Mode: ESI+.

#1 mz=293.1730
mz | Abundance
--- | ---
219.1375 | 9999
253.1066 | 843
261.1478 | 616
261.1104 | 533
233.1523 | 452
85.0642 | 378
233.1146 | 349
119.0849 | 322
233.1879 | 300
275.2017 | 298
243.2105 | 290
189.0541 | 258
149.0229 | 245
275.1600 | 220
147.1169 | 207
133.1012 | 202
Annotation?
Ion C17H25O4+, likely [M+H]+ of C17H24O4; structure open. Eluted at 18.0 min.
Assigned peaks: 261.1478 = C16H21O3+; 233.1523 = C15H21O2+; 219.1375 = C14H19O2+

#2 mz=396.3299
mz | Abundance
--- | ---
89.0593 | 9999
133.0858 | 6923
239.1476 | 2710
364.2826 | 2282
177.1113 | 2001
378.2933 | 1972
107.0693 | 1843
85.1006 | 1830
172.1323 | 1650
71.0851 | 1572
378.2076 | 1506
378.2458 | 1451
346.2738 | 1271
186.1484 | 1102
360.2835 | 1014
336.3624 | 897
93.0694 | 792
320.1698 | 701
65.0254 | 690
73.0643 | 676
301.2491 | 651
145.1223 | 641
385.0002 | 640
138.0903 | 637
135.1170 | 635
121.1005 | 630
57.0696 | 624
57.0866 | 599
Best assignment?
Ion C20H46NO6+, likely [M+NH4]+ of C20H42O6; structure open. Likely class: Organooxygen compounds. Eluted at 18.2 min.
Ranked candidates for C20H42O6 [M+NH4]+: 38% 2-[2-[2-[2-(2-decoxyethoxy)ethoxy]ethoxy]ethoxy]ethanol, CCCCCCCCCCOCCOCCOCCOCCOCCO; 62% none of these
Assigned peaks: 239.1476 = C10H23O6+; 186.1484 = C10H20NO2+; 177.1113 = C8H17O4+; 172.1323 = C9H18NO2+; 145.1223 = C8H17O2+; 135.1170 = C10H15+; 133.0858 = C6H13O3+; 121.1005 = C9H13+; 107.0693 = C4H11O3+; 93.0694 = C7H9+; 89.0593 = C4H9O2+; 85.1006 = C6H13+; 73.0643 = C4H9O+; 71.0851 = C5H11+; 57.0696 = C4H9+

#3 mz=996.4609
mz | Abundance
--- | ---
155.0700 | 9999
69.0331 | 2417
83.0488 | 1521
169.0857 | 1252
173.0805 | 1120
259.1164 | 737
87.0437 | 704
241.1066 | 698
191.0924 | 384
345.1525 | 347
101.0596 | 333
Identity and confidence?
Low-mass fragments fit 173.0805 C8H13O4+, 169.0857 C9H13O3+, 155.0700 C8H11O3+, 87.0437 C4H7O2+, 83.0488 C5H7O+, 69.0331 C4H5O+. No confident formula. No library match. Eluted at 18.2 min.

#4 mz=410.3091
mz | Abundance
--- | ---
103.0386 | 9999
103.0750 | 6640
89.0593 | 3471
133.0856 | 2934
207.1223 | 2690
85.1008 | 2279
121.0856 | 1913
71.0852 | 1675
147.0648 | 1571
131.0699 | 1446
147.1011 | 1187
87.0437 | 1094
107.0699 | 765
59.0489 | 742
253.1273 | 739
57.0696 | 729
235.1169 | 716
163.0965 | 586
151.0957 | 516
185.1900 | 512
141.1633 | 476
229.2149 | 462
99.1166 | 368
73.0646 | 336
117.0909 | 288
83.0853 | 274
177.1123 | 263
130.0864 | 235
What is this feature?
[M+NH4]+ of C20H40O7; a weak lead is 2-[2-[2-[2-(2-decoxyethoxy)ethoxy]ethoxy]ethoxy]acetic acid, CCCCCCCCCCOCCOCCOCCOCCOCC(=O)O or something close to it. Likely class: Carboxylic acids and derivatives. Eluted at 18.2 min.
Ranked candidates for C20H40O7 [M+NH4]+: 57% 2-[2-[2-[2-(2-decoxyethoxy)ethoxy]ethoxy]ethoxy]acetic acid, CCCCCCCCCCOCCOCCOCCOCCOCC(=O)O; 43% none of these
Assigned peaks: 253.1273 = C10H21O7+; 229.2149 = C14H29O2+; 207.1223 = C9H19O5+; 185.1900 = C12H25O+; 163.0965 = C7H15O4+; 151.0957 = C6H15O4+; 147.1011 = C7H15O3+; 147.0648 = C6H11O4+; 141.1633 = C10H21+; 133.0856 = C6H13O3+; 131.0699 = C6H11O3+; 121.0856 = C5H13O3+; 107.0699 = C4H11O3+; 103.0750 = C5H11O2+; 103.0386 = C4H7O3+; 89.0593 = C4H9O2+; 87.0437 = C4H7O2+; 85.1008 = C6H13+; 71.0852 = C5H11+; 59.0489 = C3H7O+; 57.0696 = C4H9+

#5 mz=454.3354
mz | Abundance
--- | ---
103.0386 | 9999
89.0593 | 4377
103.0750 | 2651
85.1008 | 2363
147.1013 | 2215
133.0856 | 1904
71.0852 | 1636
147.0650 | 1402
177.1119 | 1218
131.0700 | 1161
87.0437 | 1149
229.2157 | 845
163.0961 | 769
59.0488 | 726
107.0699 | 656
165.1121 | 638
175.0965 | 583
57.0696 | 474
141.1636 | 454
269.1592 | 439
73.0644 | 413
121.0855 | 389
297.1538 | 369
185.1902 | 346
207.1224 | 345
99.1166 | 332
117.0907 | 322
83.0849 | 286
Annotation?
[M+NH4]+ of C22H44O8; a weak lead is CCCCCCCCCCOCCOCCOCCOCCOCCOCC(=O)O or something close to it. Likely class: Carboxylic acids and derivatives. Eluted at 18.3 min.
Ranked candidates for C22H44O8 [M+NH4]+: 55% CCCCCCCCCCOCCOCCOCCOCCOCCOCC(=O)O; 45% none of these
Assigned peaks: 269.1592 = C11H25O7+; 229.2157 = C14H29O2+; 177.1119 = C8H17O4+; 175.0965 = C8H15O4+; 165.1121 = C7H17O4+; 163.0961 = C7H15O4+; 147.1013 = C7H15O3+; 147.0650 = C6H11O4+; 141.1636 = C10H21+; 133.0856 = C6H13O3+; 131.0700 = C6H11O3+; 107.0699 = C4H11O3+; 103.0750 = C5H11O2+; 103.0386 = C4H7O3+; 89.0593 = C4H9O2+; 87.0437 = C4H7O2+; 85.1008 = C6H13+; 73.0644 = C4H9O+; 71.0852 = C5H11+; 59.0488 = C3H7O+; 57.0696 = C4H9+

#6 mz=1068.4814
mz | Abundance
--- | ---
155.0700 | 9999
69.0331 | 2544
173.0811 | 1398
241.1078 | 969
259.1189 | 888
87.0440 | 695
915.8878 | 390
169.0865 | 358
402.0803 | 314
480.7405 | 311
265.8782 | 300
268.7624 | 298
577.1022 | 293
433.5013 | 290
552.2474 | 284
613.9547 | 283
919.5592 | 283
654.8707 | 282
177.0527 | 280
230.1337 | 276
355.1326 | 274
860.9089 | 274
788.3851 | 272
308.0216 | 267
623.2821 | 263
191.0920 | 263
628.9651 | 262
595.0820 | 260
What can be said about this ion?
Ion C48H78NO25+, likely [M+NH4]+ of C48H74O25; structure open. Another ion of the same compound would help confirm this. Eluted at 18.3 min.
Assigned peaks: 173.0811 = C8H13O4+; 155.0700 = C8H11O3+; 87.0440 = C4H7O2+; 69.0331 = C4H5O+

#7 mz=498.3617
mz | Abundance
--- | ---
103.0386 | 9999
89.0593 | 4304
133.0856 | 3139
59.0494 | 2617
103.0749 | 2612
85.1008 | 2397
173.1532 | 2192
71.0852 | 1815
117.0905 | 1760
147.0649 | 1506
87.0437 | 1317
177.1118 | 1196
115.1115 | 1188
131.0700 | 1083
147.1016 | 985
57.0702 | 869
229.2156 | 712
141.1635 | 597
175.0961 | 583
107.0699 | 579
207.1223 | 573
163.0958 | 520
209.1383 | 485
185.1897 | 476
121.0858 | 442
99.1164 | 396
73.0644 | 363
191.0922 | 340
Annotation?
[M+NH4]+ of C24H48O9; a weak lead is CCCCCCCCCCOCCOCCOCCOCCOCCOCCOCC(=O)O or something close to it. Eluted at 18.3 min.
Ranked candidates for C24H48O9 [M+NH4]+: 63% CCCCCCCCCCOCCOCCOCCOCCOCCOCCOCC(=O)O; 37% none of these
Assigned peaks: 229.2156 = C14H29O2+; 209.1383 = C9H21O5+; 207.1223 = C9H19O5+; 185.1897 = C12H25O+; 177.1118 = C8H17O4+; 175.0961 = C8H15O4+; 173.1532 = C10H21O2+; 163.0958 = C7H15O4+; 147.1016 = C7H15O3+; 147.0649 = C6H11O4+; 141.1635 = C10H21+; 133.0856 = C6H13O3+; 131.0700 = C6H11O3+; 121.0858 = C5H13O3+; 117.0905 = C6H13O2+; 115.1115 = C7H15O+; 107.0699 = C4H11O3+; 103.0749 = C5H11O2+; 103.0386 = C4H7O3+; 89.0593 = C4H9O2+; 87.0437 = C4H7O2+; 85.1008 = C6H13+; 71.0852 = C5H11+; 59.0494 = C3H7O+; 57.0702 = C4H9+

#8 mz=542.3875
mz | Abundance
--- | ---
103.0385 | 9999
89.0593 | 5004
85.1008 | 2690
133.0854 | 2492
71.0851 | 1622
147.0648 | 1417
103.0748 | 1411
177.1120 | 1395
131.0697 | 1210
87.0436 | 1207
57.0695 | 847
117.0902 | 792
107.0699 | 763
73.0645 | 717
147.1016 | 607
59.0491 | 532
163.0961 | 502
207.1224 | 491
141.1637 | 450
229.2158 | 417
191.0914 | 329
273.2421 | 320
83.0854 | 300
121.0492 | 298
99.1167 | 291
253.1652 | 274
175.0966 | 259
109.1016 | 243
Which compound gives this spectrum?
[M+NH4]+ of C26H52O10; a weak lead is CCCCCCCCCCOCCOCCOCCOCCOCCOCCOCCOCC(=O)O or something close to it. Likely class: Carboxylic acids and derivatives. Eluted at 18.3 min.
Ranked candidates for C26H52O10 [M+NH4]+: 67% CCCCCCCCCCOCCOCCOCCOCCOCCOCCOCCOCC(=O)O; 33% none of these
Assigned peaks: 229.2158 = C14H29O2+; 207.1224 = C9H19O5+; 177.1120 = C8H17O4+; 163.0961 = C7H15O4+; 147.1016 = C7H15O3+; 147.0648 = C6H11O4+; 141.1637 = C10H21+; 133.0854 = C6H13O3+; 131.0697 = C6H11O3+; 117.0902 = C6H13O2+; 107.0699 = C4H11O3+; 103.0748 = C5H11O2+; 103.0385 = C4H7O3+; 89.0593 = C4H9O2+; 87.0436 = C4H7O2+; 85.1008 = C6H13+; 73.0645 = C4H9O+; 71.0851 = C5H11+; 59.0491 = C3H7O+; 57.0695 = C4H9+

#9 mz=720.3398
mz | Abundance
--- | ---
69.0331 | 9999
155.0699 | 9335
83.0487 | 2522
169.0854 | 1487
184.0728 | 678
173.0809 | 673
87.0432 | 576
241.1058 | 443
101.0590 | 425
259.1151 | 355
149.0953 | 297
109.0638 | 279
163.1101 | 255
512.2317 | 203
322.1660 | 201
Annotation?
Low-mass fragments fit 169.0854 C9H13O3+, 155.0699 C8H11O3+, 83.0487 C5H7O+, 69.0331 C4H5O+. No confident formula. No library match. Eluted at 18.8 min.

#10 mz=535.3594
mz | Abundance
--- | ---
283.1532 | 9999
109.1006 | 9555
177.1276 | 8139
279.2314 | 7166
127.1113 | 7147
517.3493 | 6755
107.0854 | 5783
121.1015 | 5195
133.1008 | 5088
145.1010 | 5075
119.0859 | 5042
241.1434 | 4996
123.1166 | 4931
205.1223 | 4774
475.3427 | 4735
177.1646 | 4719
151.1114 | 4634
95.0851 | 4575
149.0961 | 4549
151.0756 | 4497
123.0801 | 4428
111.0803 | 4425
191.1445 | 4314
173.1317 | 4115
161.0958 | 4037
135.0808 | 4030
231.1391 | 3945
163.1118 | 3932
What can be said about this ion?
Tentative composition C31H51O7+. Eluted at 19.0 min.
Assigned peaks: 517.3493 = C31H49O6+; 283.1532 = C15H23O5+; 279.2314 = C18H31O2+; 241.1434 = C13H21O4+; 205.1223 = C13H17O2+; 177.1276 = C12H17O+; 173.1317 = C13H17+; 163.1118 = C11H15O+; 161.0958 = C11H13O+; 151.1114 = C10H15O+; 151.0756 = C9H11O2+; 149.0961 = C10H13O+; 145.1010 = C11H13+; 135.0808 = C9H11O+; 133.1008 = C10H13+; 127.1113 = C8H15O+; 123.1166 = C9H15+; 123.0801 = C8H11O+; 121.1015 = C9H13+; 119.0859 = C9H11+; 111.0803 = C7H11O+; 109.1006 = C8H13+; 107.0854 = C8H11+; 95.0851 = C7H11+

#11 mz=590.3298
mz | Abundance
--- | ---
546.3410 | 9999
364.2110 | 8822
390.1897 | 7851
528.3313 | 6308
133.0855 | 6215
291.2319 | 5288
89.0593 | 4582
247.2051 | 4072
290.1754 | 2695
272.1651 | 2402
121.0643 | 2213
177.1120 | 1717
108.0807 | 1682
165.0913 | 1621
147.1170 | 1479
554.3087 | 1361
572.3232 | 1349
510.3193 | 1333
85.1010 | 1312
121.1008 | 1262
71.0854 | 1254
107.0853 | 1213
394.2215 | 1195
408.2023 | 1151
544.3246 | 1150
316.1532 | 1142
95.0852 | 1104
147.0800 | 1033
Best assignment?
Ion C32H48NO9+, likely [M+H]+ of C32H47NO9; structure open. Eluted at 19.1 min.
Assigned peaks: 554.3087 = C32H44NO7+; 546.3410 = C31H48NO7+; 544.3246 = C31H46NO7+; 528.3313 = C31H46NO6+; 510.3193 = C31H44NO5+; 394.2215 = C21H32NO6+; 390.1897 = C21H28NO6+; 364.2110 = C20H30NO5+; 316.1532 = C18H22NO4+; 247.2051 = C17H27O+; 165.0913 = C10H13O2+; 147.1170 = C11H15+; 147.0800 = C10H11O+; 121.1008 = C9H13+; 121.0643 = C8H9O+; 108.0807 = C7H10N+; 107.0853 = C8H11+; 95.0852 = C7H11+; 85.1010 = C6H13+; 71.0854 = C5H11+

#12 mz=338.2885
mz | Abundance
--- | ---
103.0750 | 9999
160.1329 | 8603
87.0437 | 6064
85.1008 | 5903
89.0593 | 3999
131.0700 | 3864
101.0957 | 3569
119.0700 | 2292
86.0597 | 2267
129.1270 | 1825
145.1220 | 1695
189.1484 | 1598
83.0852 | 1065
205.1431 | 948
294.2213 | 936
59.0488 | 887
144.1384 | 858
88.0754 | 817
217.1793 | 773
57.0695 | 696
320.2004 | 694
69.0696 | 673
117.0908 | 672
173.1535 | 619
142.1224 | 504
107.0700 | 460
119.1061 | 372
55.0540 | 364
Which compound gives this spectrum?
Low-mass fragments fit 131.0700 C6H11O3+, 129.1270 C8H17O+, 119.0700 C5H11O3+, 117.0908 C6H13O2+, 103.0750 C5H11O2+, 101.0957 C6H13O+, 89.0593 C4H9O2+, 88.0754 C4H10NO+, 87.0437 C4H7O2+, 86.0597 C4H8NO+, 85.1008 C6H13+, 83.0852 C6H11+, 69.0696 C5H9+, 59.0488 C3H7O+, 57.0695 C4H9+. Often a marker: 89.0593 (polyethylene glycol unit); isomers are possible. No confident formula. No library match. Eluted at 19.1 min.

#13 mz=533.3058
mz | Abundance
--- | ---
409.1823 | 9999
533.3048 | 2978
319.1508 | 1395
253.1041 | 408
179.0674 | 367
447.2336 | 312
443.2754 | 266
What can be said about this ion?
Ion C28H46NaO8+, likely [M+Na]+ of C28H46O8; structure open. Another ion of the same compound would help confirm this. Eluted at 19.3 min.
Assigned peaks: 533.3048 = C28H46NaO8+ (precursor); 409.1823 = C19H30NaO8+; 319.1508 = C16H24NaO5+; 253.1041 = C11H18NaO5+

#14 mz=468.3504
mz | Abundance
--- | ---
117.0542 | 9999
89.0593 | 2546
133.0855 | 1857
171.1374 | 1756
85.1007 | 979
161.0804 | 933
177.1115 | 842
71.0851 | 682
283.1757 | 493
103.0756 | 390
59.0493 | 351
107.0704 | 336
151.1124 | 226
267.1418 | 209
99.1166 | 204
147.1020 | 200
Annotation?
Likely CCCCCCCCCCOCCOCCOCCOCCOCCOCC(=O)OC or a close isomer (C23H46O8, [M+NH4]+). Likely class: Carboxylic acids and derivatives. Eluted at 19.3 min.
Ranked candidates for C23H46O8 [M+NH4]+: 73% CCCCCCCCCCOCCOCCOCCOCCOCCOCC(=O)OC; 27% none of these
Assigned peaks: 177.1115 = C8H17O4+; 171.1374 = C10H19O2+; 161.0804 = C7H13O4+; 133.0855 = C6H13O3+; 117.0542 = C5H9O3+; 89.0593 = C4H9O2+; 85.1007 = C6H13+; 71.0851 = C5H11+

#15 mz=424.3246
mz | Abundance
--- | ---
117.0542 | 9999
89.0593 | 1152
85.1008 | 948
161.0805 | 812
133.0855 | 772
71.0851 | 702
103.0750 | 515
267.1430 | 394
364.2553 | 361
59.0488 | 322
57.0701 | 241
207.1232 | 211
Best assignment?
Likely CCCCCCCCCCOCCOCCOCCOCCOCC(=O)OC or a close isomer (C21H42O7, [M+NH4]+). Likely class: Carboxylic acids and derivatives. Eluted at 19.4 min.
Ranked candidates for C21H42O7 [M+NH4]+: 71% CCCCCCCCCCOCCOCCOCCOCCOCC(=O)OC; 29% none of these
Assigned peaks: 161.0805 = C7H13O4+; 133.0855 = C6H13O3+; 117.0542 = C5H9O3+; 103.0750 = C5H11O2+; 89.0593 = C4H9O2+; 85.1008 = C6H13+; 71.0851 = C5H11+

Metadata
Source given for the study: environmental samples
Acquired on: LTQ Orbitrap Elite
Extract: solid phase extraction, PPL 200 mg
Material: bulk seawater dissolved organic matter
Title: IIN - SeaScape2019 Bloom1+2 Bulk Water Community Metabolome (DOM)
